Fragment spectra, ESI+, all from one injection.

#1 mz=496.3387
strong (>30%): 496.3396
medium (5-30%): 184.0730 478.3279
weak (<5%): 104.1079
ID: Best ion formula, uncertain: C24H51NO7P+. Estimated probability 0.82. Elutes at 2.9 min.
Assigned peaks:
  m/z 104.1079 C5H14NO+
  m/z 184.0730 C5H15NO4P+
  m/z 478.3279 C24H49NO6P+
  m/z 496.3396 C24H51NO7P+ precursor

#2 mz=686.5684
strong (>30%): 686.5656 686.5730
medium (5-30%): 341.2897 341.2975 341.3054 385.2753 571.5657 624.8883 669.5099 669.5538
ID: Best ion formula, uncertain: C43H76NO5+. Estimated probability 0.80. Elutes at 13.6 min.
Assigned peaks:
  m/z 341.3054 C21H41O3+
  m/z 385.2753 C25H37O3+
  m/z 686.5656 C43H76NO5+ precursor
  m/z 686.5730 C43H76NO5+ precursor

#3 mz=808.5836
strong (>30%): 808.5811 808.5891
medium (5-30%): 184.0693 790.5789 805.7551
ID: Likely the lipid PC 38:5 (C46H82NO8P, [M+H]+). Elutes at 7.1 min.

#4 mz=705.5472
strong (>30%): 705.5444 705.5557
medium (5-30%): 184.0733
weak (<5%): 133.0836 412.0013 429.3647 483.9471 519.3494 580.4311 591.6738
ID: A weak lead: SM 33:1;O3, C38H77N2O7P, [M+H]+. Estimated probability 0.63. Elutes at 7.7 min.
Assigned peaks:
  m/z 184.0733 C5H15NO4P+
  m/z 519.3494 C27H52O7P+
  m/z 580.4311 C30H63NO7P+
  m/z 705.5557 C38H78N2O7P+ precursor

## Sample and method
Organism or sample type: Homo sapiens
Preparation in this study: Plasma lipid extraction; UPLC (ACQUITY H-Class) coupled to TripleTOF 5600 mass spectrometer.
Material: plasma
Clinical group: cervical cancer
Title: Comparable plasma lipid changes in patients with high-grade cervical intraepithelial neoplasia and patients with cervical cancer
Repository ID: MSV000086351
